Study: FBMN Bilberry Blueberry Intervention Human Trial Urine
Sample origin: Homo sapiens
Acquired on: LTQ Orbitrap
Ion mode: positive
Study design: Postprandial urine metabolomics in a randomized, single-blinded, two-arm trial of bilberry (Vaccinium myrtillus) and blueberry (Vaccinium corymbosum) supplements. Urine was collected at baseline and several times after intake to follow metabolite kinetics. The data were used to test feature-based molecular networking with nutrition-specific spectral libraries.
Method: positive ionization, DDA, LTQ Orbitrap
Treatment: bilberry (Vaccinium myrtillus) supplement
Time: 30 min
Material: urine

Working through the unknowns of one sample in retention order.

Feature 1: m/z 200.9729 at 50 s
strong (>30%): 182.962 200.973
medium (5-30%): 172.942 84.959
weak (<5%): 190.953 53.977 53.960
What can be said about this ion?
Reads as inorganic or metal-containing ion. Estimated probability 0.80.

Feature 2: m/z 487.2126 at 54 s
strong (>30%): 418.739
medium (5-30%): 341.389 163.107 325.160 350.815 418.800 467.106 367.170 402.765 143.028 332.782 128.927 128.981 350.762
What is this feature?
Best ion formula, uncertain: C18H35N2O13+. A better scan would help confirm this. Some main peaks are unassigned, so the spectrum may be mixed.

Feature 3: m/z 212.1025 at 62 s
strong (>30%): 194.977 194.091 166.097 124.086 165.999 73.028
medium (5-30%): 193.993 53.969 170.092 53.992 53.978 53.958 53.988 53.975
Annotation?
Best ion formula, uncertain: C9H14N3O3+. Some main peaks are unassigned, so the spectrum may be mixed.

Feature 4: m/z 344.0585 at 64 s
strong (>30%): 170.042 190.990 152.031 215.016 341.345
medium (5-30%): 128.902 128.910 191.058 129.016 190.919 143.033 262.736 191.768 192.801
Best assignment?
Best ion formula, uncertain: C11H15NNaO10+. Estimated probability 0.81.
Annotated peaks: 215.016 = C6H8NaO7+; 191.058 = C10H9NO3+•; 170.042 = C5H9NNaO4+; 152.031 = C5H7NNaO3+; 129.016 = C3H6NaO4+

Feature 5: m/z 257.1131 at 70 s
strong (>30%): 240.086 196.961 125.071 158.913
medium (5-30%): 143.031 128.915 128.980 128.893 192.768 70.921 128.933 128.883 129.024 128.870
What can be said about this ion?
Best ion formula, uncertain: C11H17N2O5+. Some main peaks are unassigned, so the spectrum may be mixed.

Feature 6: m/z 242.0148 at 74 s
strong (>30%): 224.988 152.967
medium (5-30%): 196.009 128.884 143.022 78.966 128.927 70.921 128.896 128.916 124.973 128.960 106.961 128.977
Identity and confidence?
Precursor loses NH3 to 224.988, CH2O2 to 196.009. Formula candidates: C6H12NO5S2+, score 0.70. Top candidate: [M+H]+ of C6H11NO5S2. Under C6H12NO5S2+: fragments: 224.988 C6H9O5S2+, 196.009 C5H10NO3S2+, 152.967 C3H5O3S2+, 124.973 C2H5O2S2+, 106.961 C2H3OS2+, 78.966 CH3S2+. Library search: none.

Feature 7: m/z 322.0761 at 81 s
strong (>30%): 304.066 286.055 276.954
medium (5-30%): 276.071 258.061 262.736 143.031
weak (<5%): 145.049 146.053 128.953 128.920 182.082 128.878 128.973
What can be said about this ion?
Best ion formula, uncertain: C11H16NO10+. A better scan would help confirm this. Estimated probability 0.78.
Annotated peaks: 304.066 = C11H14NO9+ loss of H2O; 286.055 = C11H12NO8+ loss of 2 H2O; 276.071 = C10H14NO8+ loss of CH2O2; 258.061 = C10H12NO7+ loss of CH2O2 + H2O; 145.049 = C6H9O4+

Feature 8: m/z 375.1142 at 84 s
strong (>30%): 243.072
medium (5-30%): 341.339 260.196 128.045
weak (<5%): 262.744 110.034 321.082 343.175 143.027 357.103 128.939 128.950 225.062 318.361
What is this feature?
Best ion formula, uncertain: C13H19N4O9+. Estimated probability 0.60.
Candidates for C13H18N4O9 [M+H]+, with the chance of each: Nc1c(C(=O)NC(CC(=O)O)C(=O)O)ncn1C1OC(CO)C(O)C1O, p=0.20; other, p=0.80
Annotated peaks: 243.072 = C8H11N4O5+; 128.045 = C4H6N3O2+

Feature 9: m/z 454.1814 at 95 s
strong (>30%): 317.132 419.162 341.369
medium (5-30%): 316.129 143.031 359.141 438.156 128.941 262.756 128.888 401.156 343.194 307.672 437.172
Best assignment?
Best ion formula, uncertain: C20H28N3O9+. A better scan would help confirm this.

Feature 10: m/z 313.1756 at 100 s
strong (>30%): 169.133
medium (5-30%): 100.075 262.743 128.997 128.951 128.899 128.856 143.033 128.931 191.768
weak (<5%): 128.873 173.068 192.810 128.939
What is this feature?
Best ion formula, uncertain: C15H25N2O5+. Estimated probability 0.57.
Annotated peaks: 169.133 = C9H17N2O+; 100.075 = C5H10NO+

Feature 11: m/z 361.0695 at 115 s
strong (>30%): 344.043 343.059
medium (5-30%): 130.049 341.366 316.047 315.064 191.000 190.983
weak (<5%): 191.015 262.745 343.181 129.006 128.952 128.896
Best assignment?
Best ion formula, uncertain: C16H14ClN4O4+. Estimated probability 0.54.
Annotated peaks: 344.043 = C16H11ClN3O4+ loss of NH3; 343.059 = C16H12ClN4O3+ loss of H2O; 316.047 = C15H11ClN3O3+ loss of CH3NO; 315.064 = C15H12ClN4O2+ loss of CH2O2; 191.000 = C9H4ClN2O+; 130.049 = C5H8NO3+

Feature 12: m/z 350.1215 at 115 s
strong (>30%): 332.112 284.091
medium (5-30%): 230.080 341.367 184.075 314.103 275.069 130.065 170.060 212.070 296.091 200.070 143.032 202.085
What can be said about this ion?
Best ion formula, uncertain: C17H20NO7+. A better scan would help confirm this. Estimated probability 0.78.
Annotated peaks: 332.112 = C17H18NO6+ loss of H2O; 314.103 = C17H16NO5+ loss of 2 H2O; 296.091 = C17H14NO4+ loss of 3 H2O; 284.091 = C16H14NO4+ loss of CH6O3; 230.080 = C13H12NO3+; 212.070 = C13H10NO2+; 202.085 = C12H12NO2+; 200.070 = C12H10NO2+; 184.075 = C12H10NO+; 170.060 = C11H8NO+; 130.065 = C9H8N+

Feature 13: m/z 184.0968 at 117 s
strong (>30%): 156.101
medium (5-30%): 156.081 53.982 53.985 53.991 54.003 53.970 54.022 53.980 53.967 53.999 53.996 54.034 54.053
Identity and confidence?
Likely formula C9H13NO3 ([M+H]+, ion C9H14NO3+). Estimated probability 0.70.
Annotated peaks: 156.101 = C8H14NO2+ loss of CO; 54.034 = C3H4N+; 53.996 = C2NO+

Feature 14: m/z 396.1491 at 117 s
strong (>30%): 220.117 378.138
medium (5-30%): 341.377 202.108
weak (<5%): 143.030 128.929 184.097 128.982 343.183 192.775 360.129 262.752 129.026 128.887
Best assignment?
Best ion formula, uncertain: C15H26NO11+. Estimated probability 0.68.
Annotated peaks: 378.138 = C15H24NO10+ loss of H2O; 220.117 = C9H18NO5+; 202.108 = C9H16NO4+

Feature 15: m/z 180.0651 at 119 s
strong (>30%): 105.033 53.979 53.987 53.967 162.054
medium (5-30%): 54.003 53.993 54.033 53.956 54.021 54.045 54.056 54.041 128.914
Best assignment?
The ion is C9H10NO3+. A better scan would help confirm this. Some main peaks are unassigned, so the spectrum may be mixed.

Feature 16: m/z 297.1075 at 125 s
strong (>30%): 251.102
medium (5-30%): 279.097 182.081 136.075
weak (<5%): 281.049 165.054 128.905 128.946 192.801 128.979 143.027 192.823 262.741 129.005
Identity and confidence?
Likely formula C13H16N2O6 ([M+H]+, ion C13H17N2O6+). Estimated probability 0.90.
Annotated peaks: 279.097 = C13H15N2O5+ loss of H2O; 251.102 = C12H15N2O4+ loss of CH2O2; 182.081 = C9H12NO3+; 136.075 = C8H10NO+

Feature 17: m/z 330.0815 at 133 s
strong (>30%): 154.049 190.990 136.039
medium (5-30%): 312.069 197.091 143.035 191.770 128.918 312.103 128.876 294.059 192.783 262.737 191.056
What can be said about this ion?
The ion is C13H16NO9+.

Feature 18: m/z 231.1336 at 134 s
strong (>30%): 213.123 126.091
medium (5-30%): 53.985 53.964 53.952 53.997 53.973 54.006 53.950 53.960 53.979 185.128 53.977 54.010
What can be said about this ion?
[M+H]+ of C10H18N2O4; a weak lead is N,N'-Diacetyl-lysine, CC(=O)NCCCCC(NC(C)=O)C(=O)O or something close to it. Estimated probability 0.51.
Candidates for C10H18N2O4 [M+H]+, with the chance of each: N,N'-Diacetyl-lysine, CC(=O)NCCCCC(NC(C)=O)C(=O)O, p=0.37; other, p=0.63
Annotated peaks: 213.123 = C10H17N2O3+ loss of H2O; 185.128 = C9H17N2O2+ loss of CH2O2; 126.091 = C7H12NO+; 53.997 = C2NO+

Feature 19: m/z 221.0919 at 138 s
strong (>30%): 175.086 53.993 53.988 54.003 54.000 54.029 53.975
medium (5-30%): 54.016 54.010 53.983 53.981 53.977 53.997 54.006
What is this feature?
[M+H]+ of C11H12N2O3; a weak lead is 5-hydroxy-l-tryptophan, NC(Cc1c[nH]c2ccc(O)cc12)C(=O)O or something close to it. Some main peaks are unassigned, so the spectrum may be mixed.

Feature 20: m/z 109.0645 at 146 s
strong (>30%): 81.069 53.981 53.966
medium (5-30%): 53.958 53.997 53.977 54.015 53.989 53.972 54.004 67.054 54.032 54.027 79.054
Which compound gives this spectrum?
Best ion formula, uncertain: C7H9O+. Some main peaks are unassigned, so the spectrum may be mixed.

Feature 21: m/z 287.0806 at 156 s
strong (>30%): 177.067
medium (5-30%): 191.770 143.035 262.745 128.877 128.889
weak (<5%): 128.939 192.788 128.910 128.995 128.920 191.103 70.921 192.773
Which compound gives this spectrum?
[M+H]+ of C9H20O6P2; best candidate, uncertain: CCC1(COP(C)(=O)OC)COP(C)(=O)OC1. A better scan would help confirm this. Estimated probability 0.53.
Candidates for C9H20O6P2 [M+H]+, with the chance of each: CCC1(COP(C)(=O)OC)COP(C)(=O)OC1, p=0.53; other, p=0.47
Annotated peaks: 177.067 = C7H14O3P+

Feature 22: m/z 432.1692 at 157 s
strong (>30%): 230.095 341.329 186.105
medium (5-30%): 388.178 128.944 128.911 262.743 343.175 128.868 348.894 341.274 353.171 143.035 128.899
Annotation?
Best ion formula, uncertain: C20H26N5O4S+. Estimated probability 0.56.
Annotated peaks: 388.178 = C19H26N5O2S+ loss of CO2; 343.175 = C18H23N4O3+ loss of C2H3NOS; 186.105 = C8H16N3S+

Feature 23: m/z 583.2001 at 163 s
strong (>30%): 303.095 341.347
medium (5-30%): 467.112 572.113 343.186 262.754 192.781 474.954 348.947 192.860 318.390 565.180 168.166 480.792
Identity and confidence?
Best ion formula, uncertain: C26H32N4NaO10+. This ion alone may not settle the call.

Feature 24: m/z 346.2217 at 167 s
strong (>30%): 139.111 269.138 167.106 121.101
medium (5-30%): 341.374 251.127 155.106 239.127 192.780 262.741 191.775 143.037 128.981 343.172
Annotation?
Best ion formula, uncertain: C17H32NO6+. A better scan would help confirm this. Estimated probability 0.79.
Annotated peaks: 269.138 = C14H21O5+ loss of C3H11NO; 251.127 = C14H19O4+ loss of C3H13NO2; 167.106 = C10H15O2+; 155.106 = C9H15O2+; 139.111 = C9H15O+; 128.981 = C4HO5+; 121.101 = C9H13+

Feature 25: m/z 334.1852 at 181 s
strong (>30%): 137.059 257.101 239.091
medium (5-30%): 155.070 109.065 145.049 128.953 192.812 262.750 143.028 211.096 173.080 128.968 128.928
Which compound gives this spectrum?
Best ion formula, uncertain: C15H28NO7+. Estimated probability 0.73.
Annotated peaks: 257.101 = C12H17O6+ loss of C3H11NO; 239.091 = C12H15O5+ loss of C3H13NO2; 173.080 = C8H13O4+; 155.070 = C8H11O3+; 145.049 = C6H9O4+; 137.059 = C8H9O2+; 109.065 = C7H9O+

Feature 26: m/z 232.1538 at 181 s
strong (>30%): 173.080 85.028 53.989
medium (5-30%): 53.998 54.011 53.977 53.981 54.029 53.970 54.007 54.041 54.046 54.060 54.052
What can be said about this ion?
Best ion formula, uncertain: C11H22NO4+.

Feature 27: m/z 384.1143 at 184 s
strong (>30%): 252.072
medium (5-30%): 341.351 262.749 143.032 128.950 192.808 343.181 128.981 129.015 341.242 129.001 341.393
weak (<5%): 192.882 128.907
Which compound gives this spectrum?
Likely S-N6-succinyladenosine, O=C(O)CC(Nc1ncnc2c1ncn2C1OC(CO)C(O)C1O)C(=O)O (C14H17N5O8, [M+H]+). Estimated probability 0.80.
Candidates for C14H17N5O8 [M+H]+, with the chance of each: S-N6-succinyladenosine, O=C(O)CC(Nc1ncnc2c1ncn2C1OC(CO)C(O)C1O)C(=O)O, p=0.80; other, p=0.20
Annotated peaks: 252.072 = C9H10N5O4+ (piece *n1cnc2c(NC(CC(=O)O)C(=O)O)ncnc21); 128.981 = C4HO5+

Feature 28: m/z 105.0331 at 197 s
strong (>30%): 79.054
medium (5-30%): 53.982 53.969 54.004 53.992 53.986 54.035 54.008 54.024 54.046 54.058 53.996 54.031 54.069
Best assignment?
The ion is C7H5O+. May be an in-source fragment. Some main peaks are unassigned, so the spectrum may be mixed.

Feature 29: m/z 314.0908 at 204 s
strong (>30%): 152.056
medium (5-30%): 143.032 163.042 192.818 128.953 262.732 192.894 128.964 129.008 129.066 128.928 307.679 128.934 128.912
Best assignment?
No confident formula. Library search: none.
